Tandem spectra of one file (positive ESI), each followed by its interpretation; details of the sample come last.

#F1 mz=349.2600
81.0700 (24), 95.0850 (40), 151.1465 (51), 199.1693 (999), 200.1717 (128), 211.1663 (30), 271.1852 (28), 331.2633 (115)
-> Best ion formula, uncertain: C18H37O6+. May be an in-source fragment. Eluted at 336 s.
Peak formulas, by exact mass: 199.1693: C12H23O2+ (loss of C6H14O4)

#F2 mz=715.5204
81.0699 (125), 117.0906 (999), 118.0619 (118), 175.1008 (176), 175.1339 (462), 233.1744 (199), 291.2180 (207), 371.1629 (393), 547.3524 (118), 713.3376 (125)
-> Best ion formula, uncertain: C36H75O13+. Eluted at 333 s.
Chance of each structure for C36H74O13 [M+H]+: PPG (12), CC(O)COC(C)COC(C)COC(C)COC(C)COC(C)COC(C)COC(C)COC(C)COC(C)COC(C)COC(C)CO 0.22 | OCCCOCCCOCCCOCCCOCCCOCCCOCCCOCCCOCCCOCCCOCCCOCCCO 0.10 | COCCOCCCOCCCOCCCOCCCOCCCOCCCOCCCOCCCOCCCOCCCOCCCO 0.06 | other 0.62
Peak formulas, by exact mass: 81.0699: C6H9+ | 117.0906: C6H13O2+ | 233.1744: C12H25O4+

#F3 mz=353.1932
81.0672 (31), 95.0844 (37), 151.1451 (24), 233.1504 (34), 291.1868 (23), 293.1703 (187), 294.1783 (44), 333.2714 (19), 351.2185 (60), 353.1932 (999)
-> Ion formula C17H30NaO6+; adduct and structure open. A better scan would help confirm this. Eluted at 335 s.
Peak formulas, by exact mass: 95.0844: C7H11+ | 233.1504: C13H22NaO2+ (loss of C4H8O4) | 293.1703: C15H26NaO4+ (loss of C2H4O2) | 353.1932: precursor

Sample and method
Organism: Homo sapiens
MS platform: maXis
Study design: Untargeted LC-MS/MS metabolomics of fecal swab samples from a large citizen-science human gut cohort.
Material: feces
Clinical group: unhealthy (not otherwise specified)
Extract: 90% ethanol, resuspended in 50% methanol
Dataset: AmericanGut3K dataset
